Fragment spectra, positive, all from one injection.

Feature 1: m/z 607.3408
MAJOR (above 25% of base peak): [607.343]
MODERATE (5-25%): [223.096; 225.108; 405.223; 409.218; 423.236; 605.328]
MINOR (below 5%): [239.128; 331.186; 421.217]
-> Best ion formula, uncertain: C31H52NaO10+. Estimated probability 0.59. tR 652 s.
Chance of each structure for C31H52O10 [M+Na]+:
- CCC(O)CC1CCC(C(C)C(=O)OC(C)CC2CCC(C(C)C(=O)OC(C)CC3CCC(C(C)C(=O)O)O3)O2)O1: 0.42
- none of these: 0.58
Assigned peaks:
- 225.108 C10H18NaO4+
- 331.186 C18H28NaO4+
- 405.223 C21H34NaO6+
- 409.218 C20H34NaO7+
- 421.217 C21H34NaO7+
- 607.343 C31H52NaO10+ (precursor)

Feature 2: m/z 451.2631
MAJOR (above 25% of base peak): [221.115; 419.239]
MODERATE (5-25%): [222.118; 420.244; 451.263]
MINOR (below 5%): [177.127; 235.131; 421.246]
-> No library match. Ranked ion formulas (unconfirmed): C20H39N2O9+ 0.09. Neutral losses: CH4O to 419.239. tR 670 s.

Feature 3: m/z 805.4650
MAJOR (above 25% of base peak): [805.469]
MINOR (below 5%): [181.123; 182.127; 185.119; 199.134; 200.138; 200.955; 239.125; 405.227; 409.219; 423.235; 424.239; 589.336; 590.332; 607.344; 608.351; 621.360; 803.452]
-> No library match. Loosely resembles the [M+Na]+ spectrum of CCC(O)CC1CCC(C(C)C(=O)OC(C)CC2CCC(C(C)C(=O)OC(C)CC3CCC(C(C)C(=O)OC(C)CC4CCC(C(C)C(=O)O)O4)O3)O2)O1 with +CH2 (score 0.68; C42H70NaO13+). No confident formula. tR 711 s.

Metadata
Organism: Streptomyces
Mass spectrometer: Bruker maXis ESI Quadrupole TOF
Preparation in this study: Strains grown on YPM agar up to 14 days; agar cores extracted with MeOH, SPE (Evolute ABN), C18 UPLC with water/MeOH 0.1% formic acid gradient, Bruker maXis Q-TOF positive ESI, m/z 150-1550.
Medium: YPM agar
Material: agar culture extract
Extract: methanol, solid phase extraction
